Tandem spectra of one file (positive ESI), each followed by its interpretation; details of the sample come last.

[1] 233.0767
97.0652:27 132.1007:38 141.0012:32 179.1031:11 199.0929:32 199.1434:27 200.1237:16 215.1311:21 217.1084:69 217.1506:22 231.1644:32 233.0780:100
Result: Best ion formula, uncertain: C11H14NaO4+. Another ion of the same compound would help confirm this. Some main peaks are unassigned, so the spectrum may be mixed. Observed at 1.6 min.

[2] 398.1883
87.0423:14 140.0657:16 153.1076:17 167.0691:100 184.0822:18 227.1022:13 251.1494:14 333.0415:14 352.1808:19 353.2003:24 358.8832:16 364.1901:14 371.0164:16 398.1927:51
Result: Losses from the precursor: CH2O2 to 352.1808. Observed at 2.4 min.

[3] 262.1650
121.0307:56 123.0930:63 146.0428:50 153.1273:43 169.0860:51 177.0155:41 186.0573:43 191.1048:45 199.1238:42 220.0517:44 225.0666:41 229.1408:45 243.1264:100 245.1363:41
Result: Small ions: 123.0930 C7H11N2+. Observed at 2.5 min.

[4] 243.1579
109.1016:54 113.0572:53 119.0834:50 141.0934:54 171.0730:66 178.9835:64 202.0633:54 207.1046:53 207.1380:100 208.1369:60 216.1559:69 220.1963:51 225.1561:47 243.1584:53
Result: Losses from the precursor: 2 H2O to 207.1380. Small ions: 109.1016 C8H13+. Observed at 2.5 min.

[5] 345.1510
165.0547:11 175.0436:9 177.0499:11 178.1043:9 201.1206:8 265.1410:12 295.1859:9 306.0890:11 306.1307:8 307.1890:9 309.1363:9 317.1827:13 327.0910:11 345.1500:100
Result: Best ion formula, uncertain: C14H26NaO8+. Another ion of the same compound would help confirm this. Observed at 2.7 min.

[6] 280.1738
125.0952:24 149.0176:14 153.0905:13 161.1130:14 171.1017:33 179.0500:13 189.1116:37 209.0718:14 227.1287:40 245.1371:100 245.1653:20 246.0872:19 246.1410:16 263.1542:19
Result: Best ion formula, uncertain: C12H26NO6+. A better scan would help confirm this. Observed at 3.0 min.

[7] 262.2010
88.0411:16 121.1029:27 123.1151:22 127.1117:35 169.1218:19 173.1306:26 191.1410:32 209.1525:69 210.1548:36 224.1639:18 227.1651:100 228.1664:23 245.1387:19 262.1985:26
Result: Best ion formula, uncertain: C13H28NO4+. Observed at 3.0 min.

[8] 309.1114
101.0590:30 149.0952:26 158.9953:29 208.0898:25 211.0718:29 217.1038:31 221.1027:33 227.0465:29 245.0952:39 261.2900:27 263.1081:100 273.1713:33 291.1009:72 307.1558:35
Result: Best ion formula, uncertain: C19H17O4+. Some main peaks are unassigned, so the spectrum may be mixed. Observed at 3.2 min.

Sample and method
Source: Homo sapiens
MS platform: maXis
This injection: material: skin swab, Face; treatment: common beauty products applied; clinical group: healthy; method: C18 positive ESI, maXis Q-TOF; time: week 6.5
Study: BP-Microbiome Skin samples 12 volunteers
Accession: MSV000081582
